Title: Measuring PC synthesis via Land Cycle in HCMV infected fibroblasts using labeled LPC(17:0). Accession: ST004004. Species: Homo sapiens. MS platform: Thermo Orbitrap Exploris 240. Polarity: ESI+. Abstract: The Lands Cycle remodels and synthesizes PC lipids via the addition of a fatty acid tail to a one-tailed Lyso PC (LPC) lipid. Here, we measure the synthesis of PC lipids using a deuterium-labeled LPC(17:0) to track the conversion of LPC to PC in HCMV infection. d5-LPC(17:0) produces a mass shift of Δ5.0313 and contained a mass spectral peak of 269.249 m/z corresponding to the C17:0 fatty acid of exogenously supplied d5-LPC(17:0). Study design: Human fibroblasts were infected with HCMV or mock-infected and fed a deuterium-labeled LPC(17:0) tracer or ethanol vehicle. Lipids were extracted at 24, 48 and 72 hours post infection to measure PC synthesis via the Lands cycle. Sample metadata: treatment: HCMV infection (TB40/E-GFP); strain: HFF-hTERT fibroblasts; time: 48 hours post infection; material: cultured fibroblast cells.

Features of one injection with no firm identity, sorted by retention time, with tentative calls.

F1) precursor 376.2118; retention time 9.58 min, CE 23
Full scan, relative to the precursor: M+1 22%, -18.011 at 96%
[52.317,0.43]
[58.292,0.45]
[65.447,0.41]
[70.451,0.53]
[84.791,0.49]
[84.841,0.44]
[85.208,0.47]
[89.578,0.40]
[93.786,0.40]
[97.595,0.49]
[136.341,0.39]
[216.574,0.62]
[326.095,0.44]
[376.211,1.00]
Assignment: Best ion formula, uncertain: C21H30NO5+. This scan alone may not settle the call. Much of the strong signal is not assigned to this ion.

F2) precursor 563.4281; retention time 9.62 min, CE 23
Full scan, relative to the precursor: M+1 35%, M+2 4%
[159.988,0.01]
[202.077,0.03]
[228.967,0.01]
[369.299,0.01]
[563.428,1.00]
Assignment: The ion is C32H60NaO6+. Another ion of the same compound would help confirm this.

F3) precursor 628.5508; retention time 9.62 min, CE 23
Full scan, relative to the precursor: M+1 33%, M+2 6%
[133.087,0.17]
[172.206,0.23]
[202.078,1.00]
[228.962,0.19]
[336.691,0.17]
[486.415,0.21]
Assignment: Best ion formula, uncertain: C37H74NO6+.

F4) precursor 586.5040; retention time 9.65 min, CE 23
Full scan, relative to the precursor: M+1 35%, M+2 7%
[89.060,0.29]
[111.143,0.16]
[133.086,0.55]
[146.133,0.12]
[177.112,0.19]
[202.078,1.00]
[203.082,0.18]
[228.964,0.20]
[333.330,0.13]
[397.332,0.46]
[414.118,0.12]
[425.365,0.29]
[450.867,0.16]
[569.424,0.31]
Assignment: The ion is C34H68NO6+. This scan alone may not settle the call.

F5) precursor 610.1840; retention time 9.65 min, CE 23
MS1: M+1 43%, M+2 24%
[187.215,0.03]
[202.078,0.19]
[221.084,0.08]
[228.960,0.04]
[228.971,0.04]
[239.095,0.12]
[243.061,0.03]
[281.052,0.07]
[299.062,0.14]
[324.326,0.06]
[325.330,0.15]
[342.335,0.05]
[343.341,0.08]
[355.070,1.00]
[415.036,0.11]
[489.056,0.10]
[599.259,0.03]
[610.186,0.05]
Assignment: Likely siloxane background ion.

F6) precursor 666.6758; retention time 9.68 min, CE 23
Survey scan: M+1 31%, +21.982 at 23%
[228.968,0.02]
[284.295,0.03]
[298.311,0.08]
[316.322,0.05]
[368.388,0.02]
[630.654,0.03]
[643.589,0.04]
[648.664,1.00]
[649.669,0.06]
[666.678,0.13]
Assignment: A weak lead: Cer 43:0;O2, C43H87NO3, [M+H]+.
Peak formulas, by exact mass: 298.311 C19H40NO+ | 316.322 C19H42NO2+ | 648.664 C43H86NO2+ (loss of H2O) | 666.678 C43H88NO3+ (precursor)

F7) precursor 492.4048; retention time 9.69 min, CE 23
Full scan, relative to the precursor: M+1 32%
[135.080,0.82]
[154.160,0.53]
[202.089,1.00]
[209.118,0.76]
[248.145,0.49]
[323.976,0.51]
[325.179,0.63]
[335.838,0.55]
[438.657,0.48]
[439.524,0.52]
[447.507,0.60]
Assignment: Best ion formula, uncertain: C30H54NO4+. This scan alone may not settle the call. Much of the strong signal is not assigned to this ion.

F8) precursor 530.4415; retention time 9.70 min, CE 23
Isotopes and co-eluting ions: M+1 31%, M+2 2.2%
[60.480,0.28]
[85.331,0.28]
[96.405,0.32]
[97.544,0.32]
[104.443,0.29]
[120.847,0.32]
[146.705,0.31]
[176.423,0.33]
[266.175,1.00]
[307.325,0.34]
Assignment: The ion is C30H60NO6+. This scan alone may not settle the call. Much of the strong signal is not assigned to this ion.
